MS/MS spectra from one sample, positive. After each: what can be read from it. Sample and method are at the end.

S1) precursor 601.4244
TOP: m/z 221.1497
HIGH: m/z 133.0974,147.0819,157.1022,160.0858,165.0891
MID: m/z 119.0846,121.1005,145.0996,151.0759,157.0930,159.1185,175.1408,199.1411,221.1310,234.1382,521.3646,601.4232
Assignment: Ion formula C40H57O4+; adduct and structure open. A better scan would help confirm this. Much of the strong signal is not assigned to this ion. Elutes at 2.9 min. Energy setting: 20.

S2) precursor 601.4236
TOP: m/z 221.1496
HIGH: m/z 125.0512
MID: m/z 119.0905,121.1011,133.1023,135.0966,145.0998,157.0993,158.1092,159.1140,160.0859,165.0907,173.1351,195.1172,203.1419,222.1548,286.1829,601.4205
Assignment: Ion formula C40H57O4+; adduct and structure open. A better scan would help confirm this. Much of the strong signal is not assigned to this ion. Elutes at 3.0 min. Energy setting: 20.

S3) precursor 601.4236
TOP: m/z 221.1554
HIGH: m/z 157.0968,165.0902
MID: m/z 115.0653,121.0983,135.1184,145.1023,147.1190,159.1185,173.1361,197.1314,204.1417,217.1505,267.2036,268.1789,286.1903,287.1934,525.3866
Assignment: Ion formula C40H57O4+; adduct and structure open. A better scan would help confirm this. Much of the strong signal is not assigned to this ion. Elutes at 3.0 min. Energy setting: 20.

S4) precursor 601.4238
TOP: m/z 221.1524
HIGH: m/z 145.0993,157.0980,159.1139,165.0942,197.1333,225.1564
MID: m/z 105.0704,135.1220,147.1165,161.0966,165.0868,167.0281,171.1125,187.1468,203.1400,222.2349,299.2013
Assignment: Ion formula C40H57O4+; adduct and structure open. A better scan would help confirm this. Much of the strong signal is not assigned to this ion. Elutes at 3.0 min. Energy setting: 20.

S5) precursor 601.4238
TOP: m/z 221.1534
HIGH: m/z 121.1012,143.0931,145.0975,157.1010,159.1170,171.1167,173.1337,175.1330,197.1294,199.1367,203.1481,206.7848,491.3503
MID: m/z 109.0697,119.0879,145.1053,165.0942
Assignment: Tentative composition C40H57O4+. Much of the strong signal is not assigned to this ion. Elutes at 3.0 min. Energy setting: 20.

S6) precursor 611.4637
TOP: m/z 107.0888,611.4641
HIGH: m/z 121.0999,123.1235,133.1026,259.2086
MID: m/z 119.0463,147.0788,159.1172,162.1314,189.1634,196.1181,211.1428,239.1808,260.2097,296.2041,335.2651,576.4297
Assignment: Tentative composition C39H63O5+. A better scan would help confirm this. Much of the strong signal is not assigned to this ion. Elutes at 3.0 min. Energy setting: 20.

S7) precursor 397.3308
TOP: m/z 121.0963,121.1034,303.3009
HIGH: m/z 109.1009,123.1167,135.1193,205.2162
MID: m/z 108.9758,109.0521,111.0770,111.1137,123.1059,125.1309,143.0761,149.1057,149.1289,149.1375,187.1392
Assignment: Tentative composition C24H45O4+. Much of the strong signal is not assigned to this ion. Elutes at 3.0 min. Energy setting: 20.

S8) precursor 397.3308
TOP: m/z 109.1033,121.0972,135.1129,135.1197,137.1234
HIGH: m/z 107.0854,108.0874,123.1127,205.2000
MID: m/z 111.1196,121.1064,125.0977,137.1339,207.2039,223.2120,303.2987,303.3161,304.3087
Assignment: Tentative composition C24H45O4+. Much of the strong signal is not assigned to this ion. Elutes at 3.0 min. Energy setting: 20.

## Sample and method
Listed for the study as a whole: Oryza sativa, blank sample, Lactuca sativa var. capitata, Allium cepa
Acquired on: Waters Xevo G2 Q-Tof
Sample: tissue: leaf, stem; growth med: soil (promix and vermiculite); organism: Cichorium intybus; cultivar: Trevino
Title: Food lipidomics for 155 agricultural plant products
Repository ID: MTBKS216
